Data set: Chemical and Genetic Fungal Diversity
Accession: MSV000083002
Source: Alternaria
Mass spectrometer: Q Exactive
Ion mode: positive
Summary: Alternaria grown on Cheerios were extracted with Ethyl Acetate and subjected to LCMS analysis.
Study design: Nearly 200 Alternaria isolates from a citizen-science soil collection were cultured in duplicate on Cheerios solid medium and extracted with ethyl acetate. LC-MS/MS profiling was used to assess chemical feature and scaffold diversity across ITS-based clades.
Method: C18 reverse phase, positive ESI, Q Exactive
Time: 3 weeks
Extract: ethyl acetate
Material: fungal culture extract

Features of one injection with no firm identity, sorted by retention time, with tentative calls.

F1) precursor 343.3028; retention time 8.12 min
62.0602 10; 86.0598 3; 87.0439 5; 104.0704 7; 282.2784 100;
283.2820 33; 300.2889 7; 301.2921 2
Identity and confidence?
Low-mass fragments fit 104.0704 C4H10NO2+, 87.0439 C4H7O2+, 62.0602 C2H8NO+.

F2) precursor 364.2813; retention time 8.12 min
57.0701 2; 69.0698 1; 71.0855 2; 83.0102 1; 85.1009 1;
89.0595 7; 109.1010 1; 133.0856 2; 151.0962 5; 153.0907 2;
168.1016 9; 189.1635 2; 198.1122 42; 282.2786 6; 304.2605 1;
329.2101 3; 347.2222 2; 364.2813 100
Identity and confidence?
Likely formula C20H39NO3 ([M+Na]+, ion C20H39NNaO3+).

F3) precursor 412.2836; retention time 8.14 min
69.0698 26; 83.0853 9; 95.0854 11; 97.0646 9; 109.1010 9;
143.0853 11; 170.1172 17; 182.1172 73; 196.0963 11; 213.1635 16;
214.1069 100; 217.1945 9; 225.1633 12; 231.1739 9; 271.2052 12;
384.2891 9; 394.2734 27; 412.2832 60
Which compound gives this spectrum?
Mass differences fit H2O to 394.2734. Ion formula C26H38NO3+; adduct and structure open. Class: Prenol lipids. Estimated probability 0.99.

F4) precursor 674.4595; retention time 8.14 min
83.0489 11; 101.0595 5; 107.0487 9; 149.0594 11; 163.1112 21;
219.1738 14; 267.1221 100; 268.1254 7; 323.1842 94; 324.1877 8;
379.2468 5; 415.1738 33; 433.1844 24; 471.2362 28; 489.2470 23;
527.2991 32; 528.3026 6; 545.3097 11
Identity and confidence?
[M+NH4]+ of C39H60O8, probably CC(C)(C)c1cc(CCC(=O)OCC(CO)(CO)COC(=O)CCc2cc(C(C)(C)C)c(O)c(C(C)(C)C)c2)cc(C(C)(C)C)c1O. Class: Benzene and substituted derivatives. Estimated probability 0.77.
Candidates for C39H60O8 [M+NH4]+, with the chance of each: 0.77 CC(C)(C)c1cc(CCC(=O)OCC(CO)(CO)COC(=O)CCc2cc(C(C)(C)C)c(O)c(C(C)(C)C)c2)cc(C(C)(C)C)c1O | 0.23 none of these

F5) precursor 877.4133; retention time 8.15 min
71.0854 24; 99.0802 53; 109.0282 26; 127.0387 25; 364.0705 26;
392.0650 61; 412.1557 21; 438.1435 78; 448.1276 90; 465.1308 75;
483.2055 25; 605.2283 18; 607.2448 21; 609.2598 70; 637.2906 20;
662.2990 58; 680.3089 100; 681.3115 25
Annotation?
Low-mass fragments fit 127.0387 C6H7O3+, 109.0282 C6H5O2+, 99.0802 C6H11O+, 71.0854 C5H11+.

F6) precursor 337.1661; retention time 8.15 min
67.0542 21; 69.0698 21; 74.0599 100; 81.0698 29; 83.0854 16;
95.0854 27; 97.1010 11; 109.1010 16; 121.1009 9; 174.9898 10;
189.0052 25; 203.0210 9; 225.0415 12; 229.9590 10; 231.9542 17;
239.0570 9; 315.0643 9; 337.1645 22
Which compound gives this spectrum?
Low-mass fragments fit 95.0854 C7H11+, 81.0698 C6H9+, 74.0599 C3H8NO+, 69.0698 C5H9+, 67.0542 C5H7+. Tentative formulas, best first: C18H26ClN2O2+ (score 0.12, explains 70%).

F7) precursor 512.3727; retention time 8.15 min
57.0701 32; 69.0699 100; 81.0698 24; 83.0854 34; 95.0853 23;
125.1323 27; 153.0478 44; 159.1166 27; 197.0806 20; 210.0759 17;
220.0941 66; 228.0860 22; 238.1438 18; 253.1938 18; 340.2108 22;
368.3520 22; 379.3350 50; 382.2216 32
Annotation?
Ion formula probably C32H50NO4+. Estimated probability 0.71.
Candidates for C32H49NO4 [M+H]+, with the chance of each: 0.35 1-(ergostan-3beta-yl)-aspartate, CC(C)C(C)C=CC(C)C1CCC2C3=CC=C4CC(OC(=O)C(N)CC(=O)O)CCC4(C)C3CCC21C | 0.65 none of these

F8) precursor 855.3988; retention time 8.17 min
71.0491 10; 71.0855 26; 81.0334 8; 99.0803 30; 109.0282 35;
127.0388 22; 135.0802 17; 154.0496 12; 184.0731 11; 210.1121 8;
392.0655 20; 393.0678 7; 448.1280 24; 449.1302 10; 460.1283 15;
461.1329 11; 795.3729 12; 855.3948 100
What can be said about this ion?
Low-mass fragments fit 135.0802 C9H11O+, 127.0388 C6H7O3+, 109.0282 C6H5O2+, 99.0803 C6H11O+, 71.0855 C5H11+.

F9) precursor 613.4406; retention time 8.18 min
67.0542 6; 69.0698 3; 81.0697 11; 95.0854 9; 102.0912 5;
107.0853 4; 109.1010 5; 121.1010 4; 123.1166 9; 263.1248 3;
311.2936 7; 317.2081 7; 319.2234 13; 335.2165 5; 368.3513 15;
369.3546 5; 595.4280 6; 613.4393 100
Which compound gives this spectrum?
Low-mass fragments fit 123.1166 C9H15+, 102.0912 C5H12NO+, 95.0854 C7H11+, 81.0697 C6H9+, 67.0542 C5H7+.

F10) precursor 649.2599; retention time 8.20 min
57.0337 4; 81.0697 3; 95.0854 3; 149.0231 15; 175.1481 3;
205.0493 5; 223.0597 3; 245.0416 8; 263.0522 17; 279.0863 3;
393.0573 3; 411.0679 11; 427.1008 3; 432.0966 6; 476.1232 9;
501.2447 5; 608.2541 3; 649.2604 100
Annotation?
Ion formula probably C34H42NaO11+. Estimated probability 0.63.

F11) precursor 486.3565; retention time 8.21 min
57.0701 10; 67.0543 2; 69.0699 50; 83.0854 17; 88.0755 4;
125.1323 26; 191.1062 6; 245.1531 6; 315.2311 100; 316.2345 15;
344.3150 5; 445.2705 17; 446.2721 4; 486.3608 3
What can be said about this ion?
Ion formula probably C30H48NO4+. Estimated probability 0.81.

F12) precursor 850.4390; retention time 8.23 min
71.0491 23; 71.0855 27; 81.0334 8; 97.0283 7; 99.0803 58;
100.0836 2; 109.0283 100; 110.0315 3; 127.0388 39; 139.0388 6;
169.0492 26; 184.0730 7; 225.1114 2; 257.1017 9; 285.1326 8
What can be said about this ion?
Low-mass fragments fit 169.0492 C8H9O4+, 127.0388 C6H7O3+, 109.0283 C6H5O2+, 99.0803 C6H11O+, 71.0855 C5H11+.

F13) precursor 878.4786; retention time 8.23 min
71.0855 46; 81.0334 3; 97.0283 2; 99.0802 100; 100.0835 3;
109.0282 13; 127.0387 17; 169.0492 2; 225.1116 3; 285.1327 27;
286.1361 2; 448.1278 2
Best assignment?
Low-mass fragments fit 127.0387 C6H7O3+, 109.0282 C6H5O2+, 99.0802 C6H11O+, 71.0855 C5H11+.

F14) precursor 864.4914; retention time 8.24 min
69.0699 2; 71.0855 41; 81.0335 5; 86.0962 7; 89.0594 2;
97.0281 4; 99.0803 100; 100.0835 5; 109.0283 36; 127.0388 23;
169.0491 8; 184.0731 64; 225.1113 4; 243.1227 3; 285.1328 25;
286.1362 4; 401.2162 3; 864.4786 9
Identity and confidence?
Low-mass fragments fit 169.0491 C8H9O4+, 127.0388 C6H7O3+, 109.0283 C6H5O2+, 99.0803 C6H11O+, 71.0855 C5H11+.

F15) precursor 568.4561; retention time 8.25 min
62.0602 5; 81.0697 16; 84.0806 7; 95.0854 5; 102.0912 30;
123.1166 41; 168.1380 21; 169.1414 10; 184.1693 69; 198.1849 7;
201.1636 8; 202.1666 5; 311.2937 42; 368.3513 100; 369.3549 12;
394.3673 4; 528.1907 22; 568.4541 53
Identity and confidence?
Ion formula probably C33H62NO6+. Estimated probability 0.56.
